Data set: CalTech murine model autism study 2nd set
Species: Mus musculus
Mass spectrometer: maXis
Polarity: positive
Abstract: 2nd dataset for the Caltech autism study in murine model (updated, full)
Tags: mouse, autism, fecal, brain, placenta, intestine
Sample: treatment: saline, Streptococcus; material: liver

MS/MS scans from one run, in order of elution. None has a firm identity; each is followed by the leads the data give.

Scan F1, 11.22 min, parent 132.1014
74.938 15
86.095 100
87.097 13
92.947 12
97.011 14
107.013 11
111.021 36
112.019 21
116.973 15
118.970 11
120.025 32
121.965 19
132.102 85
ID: Composition C6H14NO2+; not identified further. A better scan would help confirm this. Some main peaks are unassigned, so the spectrum may be mixed.

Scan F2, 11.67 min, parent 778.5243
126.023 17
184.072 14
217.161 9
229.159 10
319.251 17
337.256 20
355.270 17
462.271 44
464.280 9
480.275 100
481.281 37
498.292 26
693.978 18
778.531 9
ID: Not annotated.

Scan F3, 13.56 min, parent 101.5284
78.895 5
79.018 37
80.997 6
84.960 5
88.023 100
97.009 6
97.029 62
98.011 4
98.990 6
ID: Unknown.

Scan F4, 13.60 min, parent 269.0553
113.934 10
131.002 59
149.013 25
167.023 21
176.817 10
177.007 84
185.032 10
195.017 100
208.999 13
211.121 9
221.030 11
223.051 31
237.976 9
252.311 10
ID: Reads as metal adduct ion. A better scan would help confirm this. Confidence 0.75.

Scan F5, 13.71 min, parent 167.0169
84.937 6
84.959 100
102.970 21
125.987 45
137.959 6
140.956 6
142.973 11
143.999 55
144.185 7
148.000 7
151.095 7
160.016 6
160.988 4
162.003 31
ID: Probably not a sample metabolite as such: manganese adduct ion, MnC6H10NO+. Confidence 0.63.

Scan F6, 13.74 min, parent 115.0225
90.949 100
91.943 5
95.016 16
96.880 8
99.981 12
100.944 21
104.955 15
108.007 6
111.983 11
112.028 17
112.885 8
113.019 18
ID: Reads as inorganic or metal-containing ion. Confidence 0.65.

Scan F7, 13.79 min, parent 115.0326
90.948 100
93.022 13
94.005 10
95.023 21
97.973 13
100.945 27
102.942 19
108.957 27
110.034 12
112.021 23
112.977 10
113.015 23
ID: Reads as inorganic or metal-containing ion. A better scan would help confirm this. Confidence 0.77.

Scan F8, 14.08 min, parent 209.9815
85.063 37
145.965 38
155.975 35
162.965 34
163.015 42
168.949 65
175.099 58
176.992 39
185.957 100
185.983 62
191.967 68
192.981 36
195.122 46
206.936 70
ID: Losses from the precursor: CH2O2 + H2O to 145.965.

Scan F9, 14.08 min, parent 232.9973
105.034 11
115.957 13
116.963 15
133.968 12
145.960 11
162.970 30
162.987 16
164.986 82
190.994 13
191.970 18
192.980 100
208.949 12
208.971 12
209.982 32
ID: Reads as inorganic or metal-containing ion. Confidence 0.65.

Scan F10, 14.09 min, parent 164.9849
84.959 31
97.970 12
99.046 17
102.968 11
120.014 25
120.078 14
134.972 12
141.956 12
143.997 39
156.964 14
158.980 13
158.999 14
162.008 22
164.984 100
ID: Reads as inorganic or metal-containing ion. Confidence 0.65.

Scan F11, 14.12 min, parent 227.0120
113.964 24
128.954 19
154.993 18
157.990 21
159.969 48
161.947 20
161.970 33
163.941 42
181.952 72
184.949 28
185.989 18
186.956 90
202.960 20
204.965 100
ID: Reads as inorganic or metal-containing ion. Confidence 0.65.

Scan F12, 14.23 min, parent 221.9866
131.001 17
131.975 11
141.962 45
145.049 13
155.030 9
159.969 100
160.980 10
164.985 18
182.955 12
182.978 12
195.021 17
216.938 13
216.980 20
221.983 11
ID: Reads as inorganic or metal-containing ion. Confidence 0.65.

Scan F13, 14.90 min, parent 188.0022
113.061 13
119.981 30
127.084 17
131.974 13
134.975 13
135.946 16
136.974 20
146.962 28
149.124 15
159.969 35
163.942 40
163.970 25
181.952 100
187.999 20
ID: Reads as inorganic or metal-containing ion. Confidence 0.65.
